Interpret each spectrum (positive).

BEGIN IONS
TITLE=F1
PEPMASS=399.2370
95.0843 169 C7H11+
105.0682 115
109.1002 145 C8H13+
119.0840 138
121.1007 105 C9H13+
133.1004 98 C10H13+
135.1160 168 C10H15+
145.0999 303 C11H13+
159.1165 189 C12H15+
161.1321 323 C12H17+
191.1787 205 C14H23+
201.1632 510 C15H21+
219.1739 999 C15H23O+
220.1779 110
END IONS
C21H35O7+; most likely C21H34O7 as [M+H]+. No structure assigned. (p = 0.82). Retention time: 147 s.

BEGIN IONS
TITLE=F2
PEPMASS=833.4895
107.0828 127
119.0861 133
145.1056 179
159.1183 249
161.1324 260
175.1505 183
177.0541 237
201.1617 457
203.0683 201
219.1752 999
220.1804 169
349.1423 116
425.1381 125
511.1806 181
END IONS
By mass alone: 161.1324 C12H17+. Retention time: 148 s.

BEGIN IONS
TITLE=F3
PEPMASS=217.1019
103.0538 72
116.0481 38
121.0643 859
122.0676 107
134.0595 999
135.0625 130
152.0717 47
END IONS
No annotation. Retention time: 152 s.

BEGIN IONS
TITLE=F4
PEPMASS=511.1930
134.0610 47
225.1465 86 C13H21O3+
251.0657 144 C14H12NaO3+
261.0772 54
265.1408 56 C13H22NaO4+
281.0778 626 C15H14NaO4+
282.0788 84
299.0893 120 C17H15O5+
397.1589 113 C21H26NaO6+
415.1736 79 C23H27O7+ loss of C3H5NaO2
467.2081 72
469.2036 84
493.1821 112 C26H30NaO8+ loss of H2O
511.1935 999 precursor
END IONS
Tentative composition C26H32NaO9+. (p = 0.83). Retention time: 154 s.

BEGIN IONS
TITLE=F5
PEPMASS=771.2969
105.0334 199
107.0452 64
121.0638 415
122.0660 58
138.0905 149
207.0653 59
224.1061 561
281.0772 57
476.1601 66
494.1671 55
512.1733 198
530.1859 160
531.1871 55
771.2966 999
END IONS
By mass alone: 138.0905 C8H12NO+. Retention time: 155 s.

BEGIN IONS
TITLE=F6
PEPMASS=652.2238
105.0330 238 C7H5O+
224.1065 999 C15H14NO+
225.1096 226
242.1177 640
243.1204 88
329.0452 48
END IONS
Tentative composition C30H38NO15+. (p = 0.57). Retention time: 157 s.

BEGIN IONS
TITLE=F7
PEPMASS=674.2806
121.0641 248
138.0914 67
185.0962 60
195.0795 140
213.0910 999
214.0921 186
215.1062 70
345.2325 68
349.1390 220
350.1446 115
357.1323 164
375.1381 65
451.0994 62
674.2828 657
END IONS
By mass alone: 138.0914 C8H12NO+, 121.0641 C8H9O+. Retention time: 165 s.

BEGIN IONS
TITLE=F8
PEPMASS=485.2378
85.0270 262
105.0188 247
107.0844 303 C8H11+
109.1000 254 C8H13+
125.0947 257 C8H13O+
127.0357 320
135.1161 428 C10H15+
145.0997 396 C11H13+
161.1311 239 C12H17+
201.1642 533
219.1762 999
220.1756 277
249.0598 362 C9H13O8+
259.0954 796 C15H15O4+
END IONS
The ion is C24H37O10+. (p = 0.99). Retention time: 166 s.

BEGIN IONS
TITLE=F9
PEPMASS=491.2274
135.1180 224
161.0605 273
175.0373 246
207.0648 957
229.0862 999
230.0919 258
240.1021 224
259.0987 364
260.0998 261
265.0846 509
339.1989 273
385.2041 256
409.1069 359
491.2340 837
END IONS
Unassigned. Retention time: 166 s.

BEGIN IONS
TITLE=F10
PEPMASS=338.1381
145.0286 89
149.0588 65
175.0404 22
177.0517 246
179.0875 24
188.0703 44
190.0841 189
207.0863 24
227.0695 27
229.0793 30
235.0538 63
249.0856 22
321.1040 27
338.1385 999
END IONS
Tentative composition C20H20NO4+. Retention time: 167 s.

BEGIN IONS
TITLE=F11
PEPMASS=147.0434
91.0538 118 C7H7+ loss of C2O2
105.0698 10
119.0485 313 C8H7O+ loss of CO
119.0880 10
120.0512 30
124.0157 12
136.9525 10
138.9909 20
147.0431 999 precursor
END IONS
The ion is C9H7O2+. A better scan would help confirm this. (p = 0.97). Retention time: 170 s.

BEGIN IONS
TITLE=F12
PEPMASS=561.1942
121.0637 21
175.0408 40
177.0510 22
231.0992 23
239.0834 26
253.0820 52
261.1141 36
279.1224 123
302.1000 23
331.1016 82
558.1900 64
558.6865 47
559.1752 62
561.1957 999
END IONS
Unknown. Retention time: 170 s.

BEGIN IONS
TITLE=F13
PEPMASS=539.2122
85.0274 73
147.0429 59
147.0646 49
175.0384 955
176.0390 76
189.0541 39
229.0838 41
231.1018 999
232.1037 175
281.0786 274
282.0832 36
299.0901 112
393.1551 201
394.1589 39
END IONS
C26H35O12+; most likely C26H34O12 as [M+H]+. No structure assigned. Retention time: 171 s.

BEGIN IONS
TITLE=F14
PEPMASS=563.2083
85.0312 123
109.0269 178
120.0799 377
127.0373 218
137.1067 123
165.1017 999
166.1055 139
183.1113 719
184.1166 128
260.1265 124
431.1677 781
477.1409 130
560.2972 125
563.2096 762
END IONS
By mass alone: 165.1017 C9H13N2O+, 137.1067 C8H13N2+, 120.0799 C8H10N+. Retention time: 180 s.

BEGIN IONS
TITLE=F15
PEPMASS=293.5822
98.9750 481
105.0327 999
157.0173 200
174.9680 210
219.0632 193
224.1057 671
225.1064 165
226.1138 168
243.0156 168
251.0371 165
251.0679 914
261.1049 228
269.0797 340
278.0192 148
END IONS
Unknown. Retention time: 184 s.

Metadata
Organism: Citrus sinensis
Mass spectrometer: maXis 4G
Preparation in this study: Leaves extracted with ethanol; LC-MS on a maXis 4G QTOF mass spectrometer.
Method: maXis 4G LC-MS
Material: leaf
Extract: ethanol
Dataset: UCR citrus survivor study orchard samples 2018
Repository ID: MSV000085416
